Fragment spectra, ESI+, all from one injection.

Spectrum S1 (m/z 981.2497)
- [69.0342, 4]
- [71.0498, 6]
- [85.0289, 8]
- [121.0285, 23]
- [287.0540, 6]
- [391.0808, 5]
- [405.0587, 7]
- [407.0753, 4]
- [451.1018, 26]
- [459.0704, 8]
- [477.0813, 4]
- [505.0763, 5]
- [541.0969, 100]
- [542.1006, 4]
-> Ion formula probably C43H49O26+. Confidence 0.61. Collision energy 27.5.
Peaks: 541.0969 C26H21O13+; 505.0763 C26H17O11+; 459.0704 C25H15O9+; 451.1018 C24H19O9+; 407.0753 C22H15O8+; 391.0808 C22H15O7+; 287.0540 C15H11O6+; 121.0285 C7H5O2+; 85.0289 C4H5O2+; 71.0498 C4H7O+

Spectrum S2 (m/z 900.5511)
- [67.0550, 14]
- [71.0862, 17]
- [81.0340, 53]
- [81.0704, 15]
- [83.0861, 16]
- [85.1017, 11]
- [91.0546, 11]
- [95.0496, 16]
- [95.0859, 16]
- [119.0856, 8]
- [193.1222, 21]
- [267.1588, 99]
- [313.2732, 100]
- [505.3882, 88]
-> By mass alone: 119.0856 C9H11+, 95.0859 C7H11+, 95.0496 C6H7O+, 91.0546 C7H7+, 85.1017 C6H13+, 83.0861 C6H11+, 81.0704 C6H9+, 81.0340 C5H5O+. No confident formula. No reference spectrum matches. Collision energy 27.5.

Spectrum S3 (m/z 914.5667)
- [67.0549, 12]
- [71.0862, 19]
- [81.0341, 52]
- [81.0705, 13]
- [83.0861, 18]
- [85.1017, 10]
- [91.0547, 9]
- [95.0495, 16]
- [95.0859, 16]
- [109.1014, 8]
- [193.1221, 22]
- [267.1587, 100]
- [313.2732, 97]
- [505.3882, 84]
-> By mass alone: 109.1014 C8H13+, 95.0859 C7H11+, 95.0495 C6H7O+, 91.0547 C7H7+, 85.1017 C6H13+, 83.0861 C6H11+, 81.0341 C5H5O+. No confident formula. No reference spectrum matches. Collision energy 27.5.

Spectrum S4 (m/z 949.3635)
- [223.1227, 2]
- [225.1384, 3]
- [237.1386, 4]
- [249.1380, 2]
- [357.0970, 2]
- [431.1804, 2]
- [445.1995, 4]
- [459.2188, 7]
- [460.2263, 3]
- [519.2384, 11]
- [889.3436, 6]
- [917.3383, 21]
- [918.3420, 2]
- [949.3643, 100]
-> Mass differences fit CH4O to 917.3383, C2H4O2 to 889.3436. No confident formula. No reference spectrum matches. Collision energy 27.5.

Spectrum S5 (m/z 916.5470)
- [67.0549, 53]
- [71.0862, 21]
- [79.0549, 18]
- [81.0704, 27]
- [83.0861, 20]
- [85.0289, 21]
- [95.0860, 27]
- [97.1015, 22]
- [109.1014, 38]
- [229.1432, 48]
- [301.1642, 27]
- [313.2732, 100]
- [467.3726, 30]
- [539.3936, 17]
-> By mass alone: 109.1014 C8H13+, 97.1015 C7H13+, 95.0860 C7H11+, 85.0289 C4H5O2+, 83.0861 C6H11+, 81.0704 C6H9+. No confident formula. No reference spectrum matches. Collision energy 27.5.

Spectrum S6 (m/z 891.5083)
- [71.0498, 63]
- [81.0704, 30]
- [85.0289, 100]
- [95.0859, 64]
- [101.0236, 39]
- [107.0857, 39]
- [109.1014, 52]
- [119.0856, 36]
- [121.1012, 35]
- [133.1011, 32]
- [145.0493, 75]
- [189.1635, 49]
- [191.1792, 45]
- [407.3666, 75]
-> [M+H-2H2O]+ of C48H78O17; probably CC1OC(OC2C(OC3C(OC4CCC5(C)C(CCC6(C)C5CC=C5C7CC(C)(C)CC(O)C7(C)CCC56C)C4(C)C)OC(C(=O)O)C(O)C3O)OC(CO)C(O)C2O)C(O)C(O)C1O or a near isomer. Confidence 0.75. Collision energy 27.5.
Peaks: 407.3666 C30H47+; 191.1792 C14H23+; 189.1635 C14H21+; 145.0493 C6H9O4+; 133.1011 C10H13+; 121.1012 C9H13+; 119.0856 C9H11+; 109.1014 C8H13+; 107.0857 C8H11+; 101.0236 C4H5O3+; 95.0859 C7H11+; 85.0289 C4H5O2+; 81.0704 C6H9+; 71.0498 C4H7O+

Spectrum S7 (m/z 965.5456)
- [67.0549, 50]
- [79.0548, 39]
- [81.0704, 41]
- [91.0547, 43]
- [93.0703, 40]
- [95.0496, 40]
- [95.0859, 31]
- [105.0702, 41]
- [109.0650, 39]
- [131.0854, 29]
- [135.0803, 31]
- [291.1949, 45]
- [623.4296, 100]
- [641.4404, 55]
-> Ion C51H81O17+, likely [M+H]+ of C51H80O17; structure open. Confidence 0.73. Collision energy 27.5.
Peaks: 641.4404 C39H61O7+; 623.4296 C39H59O6+; 291.1949 C18H27O3+; 135.0803 C9H11O+; 131.0854 C10H11+; 109.0650 C7H9O+; 105.0702 C8H9+; 95.0859 C7H11+; 95.0496 C6H7O+; 93.0703 C7H9+; 91.0547 C7H7+; 81.0704 C6H9+; 79.0548 C6H7+; 67.0549 C5H7+
Chance of each structure for C51H80O17 [M+H]+: arabidopside D, CCC=CCC1C(=O)C=CC1CCCCCCCC(=O)OCC(COC1OC(COC2OC(CO)C(O)C(O)C2O)C(O)C(O)C1O)OC(=O)CCCCCCCC1C=CC(=O)C1CC=CCC, p=0.22; other, p=0.78

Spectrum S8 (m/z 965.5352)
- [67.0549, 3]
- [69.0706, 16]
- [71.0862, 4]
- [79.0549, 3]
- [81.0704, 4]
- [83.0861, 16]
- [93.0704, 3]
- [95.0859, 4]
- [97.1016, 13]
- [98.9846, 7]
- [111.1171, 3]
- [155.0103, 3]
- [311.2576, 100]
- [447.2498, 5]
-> Ion formula probably C44H87O18P2+. Confidence 0.69. Collision energy 27.5.
Peaks: 447.2498 C22H40O7P+; 311.2576 C19H35O3+; 98.9846 H4O4P+; 97.1016 C7H13+; 83.0861 C6H11+; 81.0704 C6H9+; 71.0862 C5H11+; 69.0706 C5H9+

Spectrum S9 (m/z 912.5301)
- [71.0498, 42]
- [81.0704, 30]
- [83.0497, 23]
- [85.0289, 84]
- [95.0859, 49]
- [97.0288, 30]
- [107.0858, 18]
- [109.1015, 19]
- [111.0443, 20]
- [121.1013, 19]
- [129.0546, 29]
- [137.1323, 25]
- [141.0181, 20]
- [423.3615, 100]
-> [M+NH4]+ of C47H74O16; a weak lead is CC1OC(OC2C(OC3C(OC4CCC5(C)C(CCC6(C)C5CC=C5C7CC(C)(C)CC(=O)C7(C)CCC56C)C4(C)C)OC(C(=O)O)C(O)C3O)OCC(O)C2O)C(O)C(O)C1O or something close to it. Confidence 0.50. Collision energy 27.5.
Peaks: 423.3615 C30H47O+; 141.0181 C6H5O4+; 137.1323 C10H17+; 129.0546 C6H9O3+; 121.1013 C9H13+; 111.0443 C6H7O2+; 109.1015 C8H13+; 107.0858 C8H11+; 97.0288 C5H5O2+; 95.0859 C7H11+; 85.0289 C4H5O2+; 83.0497 C5H7O+; 81.0704 C6H9+; 71.0498 C4H7O+
Chance of each structure for C47H74O16 [M+NH4]+: CC1OC(OC2C(OC3C(OC4CCC5(C)C(CCC6(C)C5CC=C5C7CC(C)(C)CC(=O)C7(C)CCC56C)C4(C)C)OC(C(=O)O)C(O)C3O)OCC(O)C2O)C(O)C(O)C1O, p=0.12; CC1OC(OC2C(O)C(C(=O)O)OC(OC3CCC4(C)C(CCC5(C)C4C=CC4=C6CC(C)(C)CC(O)C6(C)CCC45C)C3(C)C)C2OC2OCC(O)C(O)C2O)C(O)C(O)C1O, p=0.10; other, p=0.78

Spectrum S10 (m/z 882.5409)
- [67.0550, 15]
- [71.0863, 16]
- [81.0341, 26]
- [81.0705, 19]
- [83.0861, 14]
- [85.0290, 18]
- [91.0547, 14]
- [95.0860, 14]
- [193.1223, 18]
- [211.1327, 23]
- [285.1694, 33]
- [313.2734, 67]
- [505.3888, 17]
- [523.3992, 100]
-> Ion C43H80NO17+, likely [M+NH4]+ of C43H76O17; structure open. Confidence 0.81. Collision energy 27.5.
Peaks: 523.3992 C31H55O6+; 505.3888 C31H53O5+; 313.2734 C19H37O3+; 285.1694 C15H25O5+; 211.1327 C12H19O3+; 193.1223 C12H17O2+; 95.0860 C7H11+; 91.0547 C7H7+; 85.0290 C4H5O2+; 83.0861 C6H11+; 81.0705 C6H9+; 81.0341 C5H5O+; 71.0863 C5H11+; 67.0550 C5H7+

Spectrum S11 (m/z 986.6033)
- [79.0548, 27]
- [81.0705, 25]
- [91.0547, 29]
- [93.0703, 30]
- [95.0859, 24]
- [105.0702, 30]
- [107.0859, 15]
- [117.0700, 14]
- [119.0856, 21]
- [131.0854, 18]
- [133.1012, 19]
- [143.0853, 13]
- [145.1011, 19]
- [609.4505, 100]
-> By mass alone: 145.1011 C11H13+, 143.0853 C11H11+, 133.1012 C10H13+, 131.0854 C10H11+, 119.0856 C9H11+, 117.0700 C9H9+, 107.0859 C8H11+, 105.0702 C8H9+, 95.0859 C7H11+, 93.0703 C7H9+, 91.0547 C7H7+. No confident formula. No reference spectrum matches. Collision energy 27.5.

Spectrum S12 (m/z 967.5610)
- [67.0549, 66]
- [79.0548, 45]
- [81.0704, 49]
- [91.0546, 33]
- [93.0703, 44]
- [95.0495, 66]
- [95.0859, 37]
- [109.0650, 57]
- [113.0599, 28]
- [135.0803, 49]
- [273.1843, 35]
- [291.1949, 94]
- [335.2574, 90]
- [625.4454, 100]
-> Ion formula probably C51H83O17+. Confidence 0.54. Collision energy 27.5.
Peaks: 625.4454 C39H61O6+; 335.2574 C21H35O3+; 291.1949 C18H27O3+; 273.1843 C18H25O2+; 135.0803 C9H11O+; 113.0599 C6H9O2+; 109.0650 C7H9O+; 95.0859 C7H11+; 95.0495 C6H7O+; 93.0703 C7H9+; 91.0546 C7H7+; 81.0704 C6H9+; 79.0548 C6H7+; 67.0549 C5H7+

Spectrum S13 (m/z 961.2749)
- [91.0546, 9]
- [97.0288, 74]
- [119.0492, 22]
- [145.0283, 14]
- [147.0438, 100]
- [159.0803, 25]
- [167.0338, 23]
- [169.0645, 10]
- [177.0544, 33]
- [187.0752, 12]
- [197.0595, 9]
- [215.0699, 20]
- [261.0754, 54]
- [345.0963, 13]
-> Ion formula probably C48H49O21+. Confidence 0.52. Collision energy 27.5.
Peaks: 345.0963 C18H17O7+; 261.0754 C14H13O5+; 215.0699 C13H11O3+; 197.0595 C13H9O2+; 187.0752 C12H11O2+; 177.0544 C10H9O3+; 169.0645 C12H9O+; 167.0338 C8H7O4+; 159.0803 C11H11O+; 147.0438 C9H7O2+; 145.0283 C9H5O2+; 119.0492 C8H7O+; 97.0288 C5H5O2+; 91.0546 C7H7+

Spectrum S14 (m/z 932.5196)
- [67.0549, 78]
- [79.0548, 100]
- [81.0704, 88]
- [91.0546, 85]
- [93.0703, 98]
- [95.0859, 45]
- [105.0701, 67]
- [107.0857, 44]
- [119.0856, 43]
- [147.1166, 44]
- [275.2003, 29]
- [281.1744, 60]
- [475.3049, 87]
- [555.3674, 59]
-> Ion C46H78NO18+, likely [M+NH4]+ of C46H74O18; structure open. Confidence 0.76. Collision energy 27.5.
Peaks: 555.3674 C34H51O6+; 475.3049 C28H43O6+; 281.1744 C16H25O4+; 275.2003 C18H27O2+; 147.1166 C11H15+; 119.0856 C9H11+; 107.0857 C8H11+; 105.0701 C8H9+; 95.0859 C7H11+; 93.0703 C7H9+; 91.0546 C7H7+; 81.0704 C6H9+; 79.0548 C6H7+; 67.0549 C5H7+

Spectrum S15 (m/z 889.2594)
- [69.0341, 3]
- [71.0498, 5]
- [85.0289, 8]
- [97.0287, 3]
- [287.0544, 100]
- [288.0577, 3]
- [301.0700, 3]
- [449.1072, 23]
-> [M+H]+ of C38H48O24; a weak lead is CC1OC(OCC2OC(Oc3c(-c4ccc(O)cc4)oc4cc(OC5OC(CO)C(O)C(O)C5O)cc(O)c4c3=O)C(OC3OCC(O)C(O)C3O)C(O)C2O)C(O)C(O)C1O or something close to it. Class: Flavonoids. Confidence 0.52. Collision energy 27.5.
Peaks: 449.1072 C21H21O11+; 287.0544 C15H11O6+; 85.0289 C4H5O2+; 71.0498 C4H7O+

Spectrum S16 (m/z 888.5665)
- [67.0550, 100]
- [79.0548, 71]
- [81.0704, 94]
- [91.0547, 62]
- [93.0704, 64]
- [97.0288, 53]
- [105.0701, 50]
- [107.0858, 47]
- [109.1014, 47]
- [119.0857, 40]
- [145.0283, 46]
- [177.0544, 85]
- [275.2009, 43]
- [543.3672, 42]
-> By mass alone: 119.0857 C9H11+, 109.1014 C8H13+, 107.0858 C8H11+, 105.0701 C8H9+, 97.0288 C5H5O2+, 93.0704 C7H9+, 91.0547 C7H7+, 81.0704 C6H9+. No confident formula. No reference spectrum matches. Collision energy 27.5.

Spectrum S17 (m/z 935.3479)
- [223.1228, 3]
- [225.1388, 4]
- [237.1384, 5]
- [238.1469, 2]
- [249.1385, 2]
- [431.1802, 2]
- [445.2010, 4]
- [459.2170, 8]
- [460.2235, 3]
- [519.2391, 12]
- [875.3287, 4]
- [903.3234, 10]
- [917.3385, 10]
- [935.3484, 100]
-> Mass differences fit H2O to 917.3385, CH4O to 903.3234, C2H4O2 to 875.3287. No confident formula. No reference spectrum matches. Collision energy 27.5.

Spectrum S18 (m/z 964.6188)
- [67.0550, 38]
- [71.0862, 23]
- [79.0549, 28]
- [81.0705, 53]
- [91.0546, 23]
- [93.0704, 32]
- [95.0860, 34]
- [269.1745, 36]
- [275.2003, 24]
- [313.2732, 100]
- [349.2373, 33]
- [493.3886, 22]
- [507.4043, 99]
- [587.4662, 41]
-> By mass alone: 95.0860 C7H11+, 93.0704 C7H9+, 91.0546 C7H7+. No confident formula. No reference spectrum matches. Collision energy 27.5.

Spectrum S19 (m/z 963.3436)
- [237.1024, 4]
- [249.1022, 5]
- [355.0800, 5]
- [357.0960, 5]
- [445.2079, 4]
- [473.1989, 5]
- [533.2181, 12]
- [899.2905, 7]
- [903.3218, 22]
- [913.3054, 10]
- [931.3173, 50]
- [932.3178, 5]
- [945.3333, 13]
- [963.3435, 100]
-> Mass differences fit H2O to 945.3333, CH4O to 931.3173, C2H4O2 to 903.3218. No confident formula. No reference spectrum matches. Collision energy 27.5.

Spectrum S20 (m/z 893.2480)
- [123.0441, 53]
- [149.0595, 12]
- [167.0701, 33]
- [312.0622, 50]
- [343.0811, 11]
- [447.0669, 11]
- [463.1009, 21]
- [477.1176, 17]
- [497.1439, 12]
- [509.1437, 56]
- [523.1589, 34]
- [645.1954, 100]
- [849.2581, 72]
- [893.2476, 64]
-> Mass differences fit CO2 to 849.2581. By mass alone: 123.0441 C7H7O2+. No confident formula. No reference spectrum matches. Collision energy 27.5.

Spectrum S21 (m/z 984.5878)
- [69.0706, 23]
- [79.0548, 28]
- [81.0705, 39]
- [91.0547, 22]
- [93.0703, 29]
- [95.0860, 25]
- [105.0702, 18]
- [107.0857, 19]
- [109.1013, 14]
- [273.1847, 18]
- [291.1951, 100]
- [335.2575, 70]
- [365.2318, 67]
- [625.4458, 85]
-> By mass alone: 109.1013 C8H13+, 107.0857 C8H11+, 105.0702 C8H9+, 95.0860 C7H11+, 93.0703 C7H9+, 91.0547 C7H7+. No confident formula. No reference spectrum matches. Collision energy 27.5.

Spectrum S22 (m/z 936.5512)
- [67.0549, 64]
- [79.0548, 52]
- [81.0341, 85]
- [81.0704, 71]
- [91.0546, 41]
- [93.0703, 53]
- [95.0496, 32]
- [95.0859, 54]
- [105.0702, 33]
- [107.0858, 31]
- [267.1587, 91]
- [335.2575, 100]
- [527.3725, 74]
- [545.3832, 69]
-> By mass alone: 107.0858 C8H11+, 105.0702 C8H9+, 95.0859 C7H11+, 95.0496 C6H7O+, 93.0703 C7H9+, 91.0546 C7H7+, 81.0704 C6H9+. No confident formula. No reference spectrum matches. Collision energy 27.5.

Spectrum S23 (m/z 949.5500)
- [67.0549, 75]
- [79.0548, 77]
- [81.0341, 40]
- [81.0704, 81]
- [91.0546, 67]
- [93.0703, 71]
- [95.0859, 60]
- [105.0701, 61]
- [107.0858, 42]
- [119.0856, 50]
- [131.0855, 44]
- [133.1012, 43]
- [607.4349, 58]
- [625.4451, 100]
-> Mass differences fit C12H20O10 to 625.4451. By mass alone: 133.1012 C10H13+, 131.0855 C10H11+, 119.0856 C9H11+, 107.0858 C8H11+, 105.0701 C8H9+, 95.0859 C7H11+, 93.0703 C7H9+, 91.0546 C7H7+, 81.0704 C6H9+. No confident formula. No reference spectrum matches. Collision energy 27.5.

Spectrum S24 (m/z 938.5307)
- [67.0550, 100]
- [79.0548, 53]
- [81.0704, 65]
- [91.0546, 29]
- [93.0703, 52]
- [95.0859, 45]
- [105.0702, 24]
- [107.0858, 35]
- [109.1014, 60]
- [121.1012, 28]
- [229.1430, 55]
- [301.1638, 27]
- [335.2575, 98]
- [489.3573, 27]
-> By mass alone: 121.1012 C9H13+, 109.1014 C8H13+, 107.0858 C8H11+, 105.0702 C8H9+, 95.0859 C7H11+, 93.0703 C7H9+, 91.0546 C7H7+, 81.0704 C6H9+. No confident formula. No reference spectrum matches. Collision energy 27.5.

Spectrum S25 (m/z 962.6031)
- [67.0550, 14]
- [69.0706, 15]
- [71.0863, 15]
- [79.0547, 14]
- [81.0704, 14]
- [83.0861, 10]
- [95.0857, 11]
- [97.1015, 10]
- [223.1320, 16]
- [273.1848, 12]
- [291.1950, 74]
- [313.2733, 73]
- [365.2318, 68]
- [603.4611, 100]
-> Ion formula probably C49H88NO17+. Confidence 0.56. Collision energy 27.5.
Peaks: 603.4611 C37H63O6+; 365.2318 C21H33O5+; 313.2733 C19H37O3+; 291.1950 C18H27O3+; 273.1848 C18H25O2+; 223.1320 C13H19O3+; 97.1015 C7H13+; 95.0857 C7H11+; 83.0861 C6H11+; 81.0704 C6H9+; 79.0547 C6H7+; 71.0863 C5H11+; 69.0706 C5H9+; 67.0550 C5H7+

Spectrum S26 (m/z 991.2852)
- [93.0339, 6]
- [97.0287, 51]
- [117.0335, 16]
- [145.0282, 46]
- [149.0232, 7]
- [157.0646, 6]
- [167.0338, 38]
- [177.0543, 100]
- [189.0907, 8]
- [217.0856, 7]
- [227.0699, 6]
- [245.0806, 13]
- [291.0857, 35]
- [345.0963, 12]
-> Ion formula probably C49H51O22+. Confidence 0.58. Collision energy 27.5.
Peaks: 345.0963 C18H17O7+; 291.0857 C15H15O6+; 245.0806 C14H13O4+; 227.0699 C14H11O3+; 217.0856 C13H13O3+; 189.0907 C12H13O2+; 177.0543 C10H9O3+; 167.0338 C8H7O4+; 157.0646 C11H9O+; 149.0232 C8H5O3+; 145.0282 C9H5O2+; 117.0335 C8H5O+; 97.0287 C5H5O2+; 93.0339 C6H5O+

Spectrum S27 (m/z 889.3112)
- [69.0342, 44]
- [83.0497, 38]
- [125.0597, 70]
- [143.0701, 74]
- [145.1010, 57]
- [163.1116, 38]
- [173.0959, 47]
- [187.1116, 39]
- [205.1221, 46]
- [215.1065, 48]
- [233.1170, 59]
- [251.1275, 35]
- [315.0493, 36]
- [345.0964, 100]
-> By mass alone: 163.1116 C11H15O+, 145.1010 C11H13+, 143.0701 C7H11O3+, 125.0597 C7H9O2+, 83.0497 C5H7O+. No confident formula. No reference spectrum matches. Collision energy 27.5.

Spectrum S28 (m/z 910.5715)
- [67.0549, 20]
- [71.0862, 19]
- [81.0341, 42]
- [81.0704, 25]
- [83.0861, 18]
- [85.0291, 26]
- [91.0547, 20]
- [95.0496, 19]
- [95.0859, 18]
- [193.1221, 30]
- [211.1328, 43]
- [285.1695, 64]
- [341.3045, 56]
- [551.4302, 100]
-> Ion C45H84NO17+, likely [M+NH4]+ of C45H80O17; structure open. Confidence 0.81. Collision energy 27.5.
Peaks: 551.4302 C33H59O6+; 341.3045 C21H41O3+; 285.1695 C15H25O5+; 211.1328 C12H19O3+; 193.1221 C12H17O2+; 95.0859 C7H11+; 95.0496 C6H7O+; 91.0547 C7H7+; 85.0291 C4H5O2+; 83.0861 C6H11+; 81.0704 C6H9+; 81.0341 C5H5O+; 71.0862 C5H11+; 67.0549 C5H7+

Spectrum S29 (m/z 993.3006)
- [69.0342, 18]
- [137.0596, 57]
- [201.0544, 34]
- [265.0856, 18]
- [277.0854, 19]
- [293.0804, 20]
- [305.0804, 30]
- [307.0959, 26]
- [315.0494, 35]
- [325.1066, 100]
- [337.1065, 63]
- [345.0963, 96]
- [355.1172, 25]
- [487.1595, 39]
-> No confident formula. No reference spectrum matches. Collision energy 27.5.
